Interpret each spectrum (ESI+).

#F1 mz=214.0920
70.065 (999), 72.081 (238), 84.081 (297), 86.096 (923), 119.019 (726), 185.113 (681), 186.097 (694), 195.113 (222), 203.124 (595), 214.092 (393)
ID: Mass differences fit CO to 186.097. Retention 0.3 min.

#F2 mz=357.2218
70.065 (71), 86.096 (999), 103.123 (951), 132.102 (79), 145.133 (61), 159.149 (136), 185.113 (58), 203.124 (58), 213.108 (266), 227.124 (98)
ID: By mass alone: 159.149 C8H19N2O+, 145.133 C7H17N2O+, 132.102 C6H14NO2+, 103.123 C5H15N2+, 86.096 C5H12N+, 70.065 C4H8N+. Often a marker: 86.096 (leucine or isoleucine immonium); isomers are possible. Retention 0.3 min.

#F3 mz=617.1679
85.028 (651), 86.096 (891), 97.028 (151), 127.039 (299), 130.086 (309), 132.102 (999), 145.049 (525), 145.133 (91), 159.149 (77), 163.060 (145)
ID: By mass alone: 159.149 C8H19N2O+, 145.133 C7H17N2O+, 132.102 C6H14NO2+, 130.086 C6H12NO2+, 127.039 C6H7O3+, 97.028 C5H5O2+, 86.096 C5H12N+, 85.028 C4H5O2+. Often a marker: 86.096 (leucine or isoleucine immonium); isomers are possible. Candidate ion formulas, none certain: C21H33N2O19+ 0.20. Retention 0.3 min.

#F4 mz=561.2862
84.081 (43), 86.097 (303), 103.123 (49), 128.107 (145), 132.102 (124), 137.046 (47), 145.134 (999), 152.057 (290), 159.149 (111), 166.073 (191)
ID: Best ion formula, uncertain: C22H38N10NaO6+. This ion alone may not settle the call. Estimated probability 0.57. Retention 0.4 min.
Peak assignments: m/z 166.073 C6H8N5O+; m/z 159.149 C8H19N2O+; m/z 152.057 C5H6N5O+; m/z 145.134 C7H17N2O+; m/z 137.046 C5H5N4O+; m/z 132.102 C6H14NO2+; m/z 128.107 C7H14NO+; m/z 103.123 C5H15N2+; m/z 86.097 C5H12N+; m/z 84.081 C5H10N+

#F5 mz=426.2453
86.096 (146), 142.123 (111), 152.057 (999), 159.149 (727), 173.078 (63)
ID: By mass alone: 159.149 C8H19N2O+, 142.123 C8H16NO+, 86.096 C5H12N+. Retention 0.4 min.

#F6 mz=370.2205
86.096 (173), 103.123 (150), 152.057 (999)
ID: By mass alone: 103.123 C5H15N2+, 86.096 C5H12N+. Often a marker: 86.096 (leucine or isoleucine immonium); isomers are possible. Retention 0.4 min.

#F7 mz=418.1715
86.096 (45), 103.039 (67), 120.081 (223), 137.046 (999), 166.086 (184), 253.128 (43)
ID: By mass alone: 137.046 C5H5N4O+, 120.081 C8H10N+, 103.039 C4H7O3+. Often a marker: 120.081 (phenylalanine immonium); isomers are possible. Candidate ion formulas, none certain: C19H24N5O6+ 0.33. Retention 0.4 min.

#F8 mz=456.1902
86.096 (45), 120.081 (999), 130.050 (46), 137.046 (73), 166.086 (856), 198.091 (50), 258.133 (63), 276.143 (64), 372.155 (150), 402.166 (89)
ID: By mass alone: 137.046 C5H5N4O+, 120.081 C8H10N+. Often a marker: 120.081 (phenylalanine immonium); isomers are possible. Candidate ion formulas, none certain: C20H31N3O7P+ 0.15. Retention 0.5 min.

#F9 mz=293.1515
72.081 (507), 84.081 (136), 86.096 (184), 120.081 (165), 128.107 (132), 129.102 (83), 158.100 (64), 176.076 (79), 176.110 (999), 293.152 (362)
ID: Candidate ion formulas, none certain: C12H25N2O4S+ 0.58. If right, neutral C12H24N2O4S, [M+H]+. If C12H25N2O4S+: main product ions: 176.110 C8H18NOS+, 158.100 C8H16NS+, 129.102 C6H13N2O+, 128.107 C7H14NO+, 120.081 C8H10N+, 86.096 C5H12N+, 84.081 C5H10N+, 72.081 C4H10N+. Retention 0.5 min.

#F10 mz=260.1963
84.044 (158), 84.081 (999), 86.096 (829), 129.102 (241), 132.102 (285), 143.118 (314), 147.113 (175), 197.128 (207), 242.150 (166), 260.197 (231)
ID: [M+H]+ of C12H25N3O3; probably H-Lys-Leu-OH, CC(C)CC(NC(=O)C(N)CCCCN)C(=O)O or a near isomer. Likely class: Carboxylic acids and derivatives. Estimated probability 0.77. Retention 0.5 min.
Peak assignments: m/z 260.197 precursor; m/z 197.128 C10H17N2O2+ (C2H9NO lost); m/z 147.113 C6H15N2O2+; m/z 143.118 C7H15N2O+; m/z 132.102 C6H14NO2+; m/z 129.102 C6H13N2O+; m/z 86.096 C5H12N+; m/z 84.081 C5H10N+; m/z 84.044 C4H6NO+
Ranked candidates for C12H25N3O3 [M+H]+: H-Lys-Leu-OH, CC(C)CC(NC(=O)C(N)CCCCN)C(=O)O (7%); Lysyl-Isoleucine, CCC(C)C(NC(=O)C(N)CCCCN)C(=O)O (5%); other (88%)

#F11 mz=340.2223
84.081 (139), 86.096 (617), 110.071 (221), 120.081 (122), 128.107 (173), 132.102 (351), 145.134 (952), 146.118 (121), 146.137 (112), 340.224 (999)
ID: Best ion formula, uncertain: C17H30N3O4+. Estimated probability 0.81. Retention 0.5 min.
Peak assignments: m/z 340.224 precursor; m/z 146.118 C7H16NO2+; m/z 145.134 C7H17N2O+; m/z 132.102 C6H14NO2+; m/z 128.107 C7H14NO+; m/z 120.081 C8H10N+; m/z 110.071 C5H8N3+; m/z 86.096 C5H12N+; m/z 84.081 C5H10N+

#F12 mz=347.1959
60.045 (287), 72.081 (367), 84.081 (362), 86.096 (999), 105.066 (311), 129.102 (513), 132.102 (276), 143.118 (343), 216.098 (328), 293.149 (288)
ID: Candidate ion formulas, none certain: C19H27N2O4+ 0.63. If right, neutral C19H26N2O4, [M+H]+. If C19H27N2O4+: peaks explained: 293.149 C15H21N2O4+, 143.118 C7H15N2O+, 132.102 C6H14NO2+, 129.102 C6H13N2O+, 105.066 C3H9N2O2+, 86.096 C5H12N+, 84.081 C5H10N+, 72.081 C4H10N+, 60.045 C2H6NO+. Retention 0.6 min.

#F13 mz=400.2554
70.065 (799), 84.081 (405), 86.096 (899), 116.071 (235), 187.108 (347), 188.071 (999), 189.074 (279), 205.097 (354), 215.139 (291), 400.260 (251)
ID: Best ion formula, uncertain: C18H34N5O5+. This ion alone may not settle the call. Estimated probability 0.55. Retention 0.7 min.
Peak assignments: m/z 400.260 precursor; m/z 215.139 C10H19N2O3+; m/z 205.097 C11H13N2O2+; m/z 188.071 C11H10NO2+; m/z 187.108 C8H15N2O3+; m/z 116.071 C5H10NO2+; m/z 86.096 C5H12N+; m/z 84.081 C5H10N+; m/z 70.065 C4H8N+

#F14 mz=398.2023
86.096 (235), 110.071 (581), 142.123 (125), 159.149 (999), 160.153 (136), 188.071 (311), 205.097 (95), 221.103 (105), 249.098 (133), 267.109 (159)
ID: Best ion formula, uncertain: C17H28N5O6+. Estimated probability 0.57. Retention 0.7 min.
Peak assignments: m/z 267.109 C11H15N4O4+; m/z 249.098 C11H13N4O3+; m/z 221.103 C10H13N4O2+; m/z 205.097 C11H13N2O2+; m/z 188.071 C11H10NO2+; m/z 159.149 C8H19N2O+; m/z 142.123 C8H16NO+; m/z 110.071 C5H8N3+; m/z 86.096 C5H12N+
Ranked candidates for C17H27N5O6 [M+H]+: CC(C)CC(N)C(=O)NC(Cc1cnc[nH]1)C(=O)NC(CCC(=O)O)C(=O)O (5%); CCC(C)C(NC(=O)C(CCC(=O)O)NC(=O)C(N)Cc1cnc[nH]1)C(=O)O (4%); CC(C)CC(NC(=O)C(CCC(=O)O)NC(=O)C(N)Cc1cnc[nH]1)C(=O)O (4%); CC(C)CC(N)C(=O)NC(CCC(=O)O)C(=O)NC(Cc1cnc[nH]1)C(=O)O (4%); other (83%)

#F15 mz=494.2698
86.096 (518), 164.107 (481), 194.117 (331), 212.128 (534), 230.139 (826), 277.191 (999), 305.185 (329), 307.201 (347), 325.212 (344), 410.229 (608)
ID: By mass alone: 164.107 C10H14NO+, 86.096 C5H12N+. Often a marker: 86.096 (leucine or isoleucine immonium); isomers are possible. Retention 0.8 min.

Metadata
Organism: Homo sapiens
MS platform: Q Exactive
Study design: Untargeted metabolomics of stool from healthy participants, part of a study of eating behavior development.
Material: stool
Extract: ethanol-water (9:1)
Method: C18 RP-UHPLC, Q Exactive, positive mode
Clinical group: healthy
Title: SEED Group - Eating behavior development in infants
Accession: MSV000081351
